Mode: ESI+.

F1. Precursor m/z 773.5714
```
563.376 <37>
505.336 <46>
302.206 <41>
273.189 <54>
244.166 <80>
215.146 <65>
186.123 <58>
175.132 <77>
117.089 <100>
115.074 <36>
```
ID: Fragments with one fitting formula: 115.074 C6H11O2+. Observed at 8.6 min.

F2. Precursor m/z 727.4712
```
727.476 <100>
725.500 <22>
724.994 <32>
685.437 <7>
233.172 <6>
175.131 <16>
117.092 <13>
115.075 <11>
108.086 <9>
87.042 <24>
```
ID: Fragments with one fitting formula: 115.075 C6H11O2+. Observed at 8.6 min.

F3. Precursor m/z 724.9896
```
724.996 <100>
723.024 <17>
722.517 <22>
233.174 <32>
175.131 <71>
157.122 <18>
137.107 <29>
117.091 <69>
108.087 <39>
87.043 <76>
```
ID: Fragments with one fitting formula: 157.122 C9H17O2+, 137.107 C8H13N2+, 117.091 C6H13O2+, 87.043 C4H7O2+. Observed at 8.6 min.

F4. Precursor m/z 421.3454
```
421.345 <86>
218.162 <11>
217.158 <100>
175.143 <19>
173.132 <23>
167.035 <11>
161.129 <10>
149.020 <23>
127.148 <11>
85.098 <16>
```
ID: Ion formula probably C30H45O+. Observed at 8.6 min.
Fragment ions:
- 421.345: C30H45O+ (precursor)
- 217.158: C15H21O+
- 173.132: C13H17+
- 127.148: C9H19+

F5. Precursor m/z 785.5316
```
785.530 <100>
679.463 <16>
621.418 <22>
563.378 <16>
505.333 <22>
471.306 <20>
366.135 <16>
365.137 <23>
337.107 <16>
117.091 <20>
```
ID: Unknown. Observed at 8.6 min.

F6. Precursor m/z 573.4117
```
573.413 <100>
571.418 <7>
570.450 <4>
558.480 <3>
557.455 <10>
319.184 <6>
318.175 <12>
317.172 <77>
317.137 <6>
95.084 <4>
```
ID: Ion formula probably C33H58NaO6+. Observed at 8.7 min.
Fragment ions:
- 573.413: C33H58NaO6+ (precursor)
- 317.172: C17H26NaO4+

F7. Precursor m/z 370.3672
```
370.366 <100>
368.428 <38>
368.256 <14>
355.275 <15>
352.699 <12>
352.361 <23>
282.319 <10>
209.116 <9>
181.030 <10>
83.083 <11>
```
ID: Ion formula probably C23H48NO2+. Observed at 8.7 min.

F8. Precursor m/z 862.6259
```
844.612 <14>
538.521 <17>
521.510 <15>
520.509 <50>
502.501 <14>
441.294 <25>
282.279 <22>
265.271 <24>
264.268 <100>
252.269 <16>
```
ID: Ion formula C46H88NO13+; adduct and structure open. This scan alone may not settle the call. Observed at 8.7 min.

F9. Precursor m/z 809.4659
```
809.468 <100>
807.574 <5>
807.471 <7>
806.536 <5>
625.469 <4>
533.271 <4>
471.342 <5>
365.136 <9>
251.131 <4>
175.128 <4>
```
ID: Ion formula probably C43H69O14+. This scan alone may not settle the call. Observed at 8.7 min.

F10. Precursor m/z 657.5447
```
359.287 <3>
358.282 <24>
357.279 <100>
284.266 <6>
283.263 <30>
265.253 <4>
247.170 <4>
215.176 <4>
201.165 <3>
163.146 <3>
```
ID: Ion formula probably C42H73O5+. This scan alone may not settle the call. Observed at 8.7 min.

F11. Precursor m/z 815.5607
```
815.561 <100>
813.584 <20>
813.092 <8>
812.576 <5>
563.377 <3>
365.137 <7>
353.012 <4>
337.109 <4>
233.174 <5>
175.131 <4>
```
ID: Ion formula probably C42H82NNaO10P+. What was isolated is the M+1 isotope of that ion. Observed at 8.7 min.

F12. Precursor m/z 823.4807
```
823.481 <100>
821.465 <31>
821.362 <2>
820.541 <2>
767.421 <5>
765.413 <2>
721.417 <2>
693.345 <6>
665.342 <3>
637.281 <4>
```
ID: Ion formula C42H72NaO14+; adduct and structure open. This scan alone may not settle the call. Observed at 8.7 min.

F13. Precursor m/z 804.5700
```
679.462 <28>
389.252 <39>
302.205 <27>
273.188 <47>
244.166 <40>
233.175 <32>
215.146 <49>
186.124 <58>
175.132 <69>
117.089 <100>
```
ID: Unknown. Observed at 8.7 min.

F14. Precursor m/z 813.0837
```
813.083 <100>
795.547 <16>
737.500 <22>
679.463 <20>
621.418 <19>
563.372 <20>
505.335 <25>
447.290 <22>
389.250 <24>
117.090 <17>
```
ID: Fragments with one fitting formula: 117.090 C6H13O2+. Observed at 8.8 min.

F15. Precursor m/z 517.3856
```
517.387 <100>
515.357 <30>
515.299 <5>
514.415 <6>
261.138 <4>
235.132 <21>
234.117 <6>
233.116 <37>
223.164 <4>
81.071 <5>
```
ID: Ion formula C30H54NaO5+; adduct and structure open. This scan alone may not settle the call. Observed at 8.8 min.

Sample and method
Organism: Homo sapiens
Mass spectrometer: maXis
Sample: material: feces
Dataset: Danone fermentation study
Keywords: fecal, fermentation, fermented foods
Repository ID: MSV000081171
